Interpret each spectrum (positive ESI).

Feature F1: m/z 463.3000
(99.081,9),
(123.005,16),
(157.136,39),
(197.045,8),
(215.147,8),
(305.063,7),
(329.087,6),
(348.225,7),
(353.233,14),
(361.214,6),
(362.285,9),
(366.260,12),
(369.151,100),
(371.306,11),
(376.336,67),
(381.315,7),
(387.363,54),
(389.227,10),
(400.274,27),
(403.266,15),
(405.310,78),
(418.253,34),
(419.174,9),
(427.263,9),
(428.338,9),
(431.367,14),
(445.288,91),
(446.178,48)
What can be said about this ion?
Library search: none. Formula: undetermined. Mass differences fit H2O to 445.288. By mass alone: 99.081 C6H11O+. Elutes at 378 s.

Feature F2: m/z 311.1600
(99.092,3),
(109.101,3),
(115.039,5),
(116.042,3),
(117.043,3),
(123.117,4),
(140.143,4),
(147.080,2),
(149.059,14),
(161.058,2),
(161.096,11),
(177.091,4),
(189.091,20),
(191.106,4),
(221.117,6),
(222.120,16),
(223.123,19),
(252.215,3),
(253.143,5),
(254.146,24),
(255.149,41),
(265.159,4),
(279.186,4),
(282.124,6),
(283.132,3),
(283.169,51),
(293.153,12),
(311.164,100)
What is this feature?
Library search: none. Formula: undetermined. By mass alone: 140.143 C9H18N+, 123.117 C9H15+, 115.039 C5H7O3+, 109.101 C8H13+, 99.092 C5H11N2+. Elutes at 704 s.

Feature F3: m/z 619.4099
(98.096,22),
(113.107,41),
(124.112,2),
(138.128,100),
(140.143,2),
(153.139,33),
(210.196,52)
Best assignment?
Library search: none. Formula: undetermined. By mass alone: 153.139 C9H17N2+, 138.128 C9H16N+, 113.107 C6H13N2+, 98.096 C6H12N+. Elutes at 593 s.

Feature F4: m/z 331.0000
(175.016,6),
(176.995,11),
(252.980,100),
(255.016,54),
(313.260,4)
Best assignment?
Ion formula probably C10H14KN2O4S2+. The selected precursor is its M+2 isotope peak. Estimated probability 0.56. Elutes at 512 s.

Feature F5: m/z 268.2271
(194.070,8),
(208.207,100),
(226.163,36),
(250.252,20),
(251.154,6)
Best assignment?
Ion formula probably C16H30NO2+. Elutes at 399 s.

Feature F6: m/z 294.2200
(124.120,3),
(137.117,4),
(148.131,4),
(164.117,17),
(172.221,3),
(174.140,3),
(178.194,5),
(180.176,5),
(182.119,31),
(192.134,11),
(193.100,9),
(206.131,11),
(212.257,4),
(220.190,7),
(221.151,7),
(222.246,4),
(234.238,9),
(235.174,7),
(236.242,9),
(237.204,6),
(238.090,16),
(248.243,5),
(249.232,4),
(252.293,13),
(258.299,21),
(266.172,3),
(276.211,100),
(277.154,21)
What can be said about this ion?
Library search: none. Formula: undetermined. Mass differences fit H2O to 276.211. Elutes at 433 s.

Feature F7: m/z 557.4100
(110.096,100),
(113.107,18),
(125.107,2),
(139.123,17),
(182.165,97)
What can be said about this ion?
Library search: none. Formula: undetermined. By mass alone: 139.123 C8H15N2+, 113.107 C6H13N2+, 110.096 C7H12N+. Elutes at 521 s.

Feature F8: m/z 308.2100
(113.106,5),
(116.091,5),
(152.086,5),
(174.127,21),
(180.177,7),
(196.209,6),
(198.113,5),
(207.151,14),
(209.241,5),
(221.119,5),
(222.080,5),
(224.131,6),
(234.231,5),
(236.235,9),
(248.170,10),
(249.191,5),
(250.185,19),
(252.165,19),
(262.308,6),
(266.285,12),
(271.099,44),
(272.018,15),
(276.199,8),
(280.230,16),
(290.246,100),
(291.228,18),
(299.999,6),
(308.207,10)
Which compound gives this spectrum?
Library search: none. Formula: undetermined. By mass alone: 174.127 C12H16N+, 113.106 C6H13N2+. Elutes at 595 s.

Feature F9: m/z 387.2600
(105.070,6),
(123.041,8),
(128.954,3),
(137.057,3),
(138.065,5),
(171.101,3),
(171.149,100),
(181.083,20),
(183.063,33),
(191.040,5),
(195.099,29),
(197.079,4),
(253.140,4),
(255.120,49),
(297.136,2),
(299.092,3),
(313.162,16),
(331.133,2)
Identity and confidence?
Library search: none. Formula: undetermined. By mass alone: 138.065 C6H8N3O+, 105.070 C8H9+. Elutes at 201 s.

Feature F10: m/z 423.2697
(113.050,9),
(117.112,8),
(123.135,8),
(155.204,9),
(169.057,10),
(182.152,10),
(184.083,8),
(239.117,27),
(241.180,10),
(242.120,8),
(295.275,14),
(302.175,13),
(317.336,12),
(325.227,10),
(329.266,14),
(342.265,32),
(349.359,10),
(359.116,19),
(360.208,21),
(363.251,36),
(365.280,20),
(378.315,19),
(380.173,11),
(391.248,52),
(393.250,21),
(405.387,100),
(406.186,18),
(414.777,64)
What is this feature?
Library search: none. Formula: undetermined. Mass differences fit C2H4O2 to 363.251. By mass alone: 117.112 C4H13N4+. Elutes at 242 s.

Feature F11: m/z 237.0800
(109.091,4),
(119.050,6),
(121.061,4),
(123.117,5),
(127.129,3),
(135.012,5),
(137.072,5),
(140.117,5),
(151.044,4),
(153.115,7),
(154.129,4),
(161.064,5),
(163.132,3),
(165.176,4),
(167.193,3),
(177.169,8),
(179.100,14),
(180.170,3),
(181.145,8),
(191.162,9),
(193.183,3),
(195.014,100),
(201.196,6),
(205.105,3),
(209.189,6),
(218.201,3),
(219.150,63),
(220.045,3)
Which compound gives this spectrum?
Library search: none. Formula: undetermined. Elutes at 619 s.

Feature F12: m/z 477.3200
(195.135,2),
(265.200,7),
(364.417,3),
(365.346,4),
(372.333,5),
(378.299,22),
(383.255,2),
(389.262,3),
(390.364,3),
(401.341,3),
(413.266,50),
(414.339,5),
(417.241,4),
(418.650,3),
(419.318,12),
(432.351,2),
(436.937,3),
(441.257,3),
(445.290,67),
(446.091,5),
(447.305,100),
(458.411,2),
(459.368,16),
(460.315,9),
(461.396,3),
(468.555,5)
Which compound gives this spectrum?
Ion formula probably C28H45O6+. Elutes at 391 s.

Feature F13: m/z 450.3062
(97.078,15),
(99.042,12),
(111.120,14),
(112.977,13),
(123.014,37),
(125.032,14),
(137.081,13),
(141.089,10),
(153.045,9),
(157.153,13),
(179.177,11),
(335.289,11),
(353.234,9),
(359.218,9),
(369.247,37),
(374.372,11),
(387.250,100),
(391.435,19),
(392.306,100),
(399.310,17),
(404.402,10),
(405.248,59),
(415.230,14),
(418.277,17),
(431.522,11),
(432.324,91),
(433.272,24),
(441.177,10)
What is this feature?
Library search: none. Formula: undetermined. Mass differences fit C2H7N to 405.248. Elutes at 374 s.

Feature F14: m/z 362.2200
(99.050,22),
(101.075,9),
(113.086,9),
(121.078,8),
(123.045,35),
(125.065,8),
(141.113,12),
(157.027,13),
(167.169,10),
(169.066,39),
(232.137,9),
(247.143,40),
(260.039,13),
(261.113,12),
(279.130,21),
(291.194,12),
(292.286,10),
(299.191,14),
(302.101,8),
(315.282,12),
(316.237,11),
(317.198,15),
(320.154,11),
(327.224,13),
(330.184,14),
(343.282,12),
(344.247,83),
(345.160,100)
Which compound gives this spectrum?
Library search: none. Formula: undetermined. Mass differences fit CH3NO to 317.198. By mass alone: 141.113 C6H13N4+. Elutes at 423 s.

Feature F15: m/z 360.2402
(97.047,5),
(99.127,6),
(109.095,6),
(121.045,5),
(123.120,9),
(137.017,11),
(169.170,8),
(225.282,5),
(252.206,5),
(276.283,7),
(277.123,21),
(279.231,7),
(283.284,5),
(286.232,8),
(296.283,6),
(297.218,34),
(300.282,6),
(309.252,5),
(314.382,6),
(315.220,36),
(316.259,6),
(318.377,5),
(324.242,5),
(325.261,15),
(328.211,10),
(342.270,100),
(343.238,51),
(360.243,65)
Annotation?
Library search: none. Formula: undetermined. Mass differences fit CH3NO to 315.220. By mass alone: 169.170 C10H21N2+. Elutes at 408 s.

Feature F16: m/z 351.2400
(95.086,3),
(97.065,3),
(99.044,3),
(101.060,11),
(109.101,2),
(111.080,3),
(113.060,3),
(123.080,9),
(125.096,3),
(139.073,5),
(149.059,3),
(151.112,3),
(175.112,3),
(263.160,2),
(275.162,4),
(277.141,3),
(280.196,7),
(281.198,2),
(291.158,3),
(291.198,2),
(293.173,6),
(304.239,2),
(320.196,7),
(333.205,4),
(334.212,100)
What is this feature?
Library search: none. Ranked ion formulas (unconfirmed): C18H31N4O3+, score 0.71; C21H32N2NaO+, score 0.10. If right, neutral C18H30N4O3, [M+H]+. Assuming C18H31N4O3+: fragments: 334.212 C18H28N3O3+, 320.196 C17H26N3O3+, 123.080 C8H11O+, 101.060 C5H9O2+. Elutes at 370 s.

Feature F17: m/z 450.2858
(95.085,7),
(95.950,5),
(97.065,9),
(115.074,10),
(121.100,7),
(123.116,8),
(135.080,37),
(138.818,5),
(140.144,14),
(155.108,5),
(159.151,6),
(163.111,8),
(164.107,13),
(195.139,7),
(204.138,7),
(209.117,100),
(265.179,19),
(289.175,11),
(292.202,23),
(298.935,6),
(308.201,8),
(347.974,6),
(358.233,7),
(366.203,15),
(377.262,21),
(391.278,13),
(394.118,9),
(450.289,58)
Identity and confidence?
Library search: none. Formula: undetermined. By mass alone: 140.144 C9H18N+, 123.116 C9H15+, 97.065 C6H9O+, 95.085 C7H11+. Elutes at 577 s.

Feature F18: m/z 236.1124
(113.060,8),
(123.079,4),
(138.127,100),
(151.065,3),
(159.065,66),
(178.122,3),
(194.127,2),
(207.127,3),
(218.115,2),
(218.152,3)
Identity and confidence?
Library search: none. Ranked ion formulas (unconfirmed): C9H18NO6+, score 0.31. Elutes at 274 s.

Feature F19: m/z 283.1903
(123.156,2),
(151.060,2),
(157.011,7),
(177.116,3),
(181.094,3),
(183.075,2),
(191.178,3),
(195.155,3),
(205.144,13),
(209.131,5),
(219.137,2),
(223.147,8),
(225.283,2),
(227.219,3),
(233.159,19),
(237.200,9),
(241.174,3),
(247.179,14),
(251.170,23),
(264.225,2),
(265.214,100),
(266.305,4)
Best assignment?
Ion formula probably C16H27O4+. A better scan would help confirm this. Much of the strong signal is not assigned to this ion. Elutes at 693 s.

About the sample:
Organism: Homo sapiens
Mass spectrometer: LTQ Orbitrap Velos
Method: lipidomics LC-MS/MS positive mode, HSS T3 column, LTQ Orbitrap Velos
Treatment: icMERS-CoV infection
Time: 0 h
Material: primary human airway epithelial cells
Project: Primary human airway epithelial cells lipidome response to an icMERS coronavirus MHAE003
